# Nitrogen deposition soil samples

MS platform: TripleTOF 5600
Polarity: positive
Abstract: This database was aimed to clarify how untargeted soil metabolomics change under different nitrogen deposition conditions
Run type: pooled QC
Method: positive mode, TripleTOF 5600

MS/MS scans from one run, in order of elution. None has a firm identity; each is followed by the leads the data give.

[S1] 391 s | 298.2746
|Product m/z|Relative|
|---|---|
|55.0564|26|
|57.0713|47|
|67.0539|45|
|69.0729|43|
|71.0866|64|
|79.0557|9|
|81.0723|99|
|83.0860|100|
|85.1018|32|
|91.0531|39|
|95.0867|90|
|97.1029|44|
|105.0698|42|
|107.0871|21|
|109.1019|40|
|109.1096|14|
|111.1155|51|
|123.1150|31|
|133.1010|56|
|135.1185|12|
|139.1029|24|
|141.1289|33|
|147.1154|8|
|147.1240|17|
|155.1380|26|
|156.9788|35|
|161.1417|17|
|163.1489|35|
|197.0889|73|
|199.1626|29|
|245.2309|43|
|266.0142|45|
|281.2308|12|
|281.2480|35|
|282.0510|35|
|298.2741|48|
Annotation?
Composition C18H36NO2+; not identified further. This scan alone may not settle the call.

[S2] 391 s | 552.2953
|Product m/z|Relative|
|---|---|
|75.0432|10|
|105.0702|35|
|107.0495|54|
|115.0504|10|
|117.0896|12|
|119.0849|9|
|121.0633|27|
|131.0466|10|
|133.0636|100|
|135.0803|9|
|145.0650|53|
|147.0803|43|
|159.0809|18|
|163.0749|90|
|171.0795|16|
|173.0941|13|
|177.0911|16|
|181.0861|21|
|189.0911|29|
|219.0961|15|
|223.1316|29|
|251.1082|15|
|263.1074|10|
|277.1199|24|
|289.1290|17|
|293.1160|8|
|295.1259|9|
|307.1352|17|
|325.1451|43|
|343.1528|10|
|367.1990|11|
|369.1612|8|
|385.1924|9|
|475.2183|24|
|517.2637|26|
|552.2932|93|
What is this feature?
Ion formula probably C32H42NO7+. This scan alone may not settle the call.
Peak assignments: 75.0432 = C3H7O2+; 105.0702 = C8H9+; 107.0495 = C7H7O+; 119.0849 = C9H11+; 135.0803 = C9H11O+; 145.0650 = C10H9O+; 147.0803 = C10H11O+; 159.0809 = C11H11O+; 163.0749 = C10H11O2+; 171.0795 = C12H11O+; 177.0911 = C11H13O2+; 181.0861 = C10H13O3+; 189.0911 = C12H13O2+; 223.1316 = C13H19O3+; 251.1082 = C17H15O2+; 263.1074 = C18H15O2+; 289.1290 = C13H21O7+; 293.1160 = C19H17O3+; 307.1352 = C20H19O3+; 325.1451 = C20H21O4+; 343.1528 = C20H23O5+; 367.1990 = C19H29NO6+•; 552.2932 = C32H42NO7+ precursor

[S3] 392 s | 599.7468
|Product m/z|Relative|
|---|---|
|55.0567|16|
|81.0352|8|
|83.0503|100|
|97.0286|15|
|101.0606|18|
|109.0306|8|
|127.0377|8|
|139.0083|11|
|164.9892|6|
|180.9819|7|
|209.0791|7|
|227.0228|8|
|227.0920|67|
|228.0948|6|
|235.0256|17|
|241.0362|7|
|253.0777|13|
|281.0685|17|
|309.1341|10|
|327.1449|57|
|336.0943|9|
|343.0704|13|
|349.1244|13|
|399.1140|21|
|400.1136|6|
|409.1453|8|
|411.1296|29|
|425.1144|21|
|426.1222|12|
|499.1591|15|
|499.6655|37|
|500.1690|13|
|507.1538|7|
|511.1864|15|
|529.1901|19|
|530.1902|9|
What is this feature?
Fragments with one fitting formula: 101.0606 C5H9O2+, 83.0503 C5H7O+.
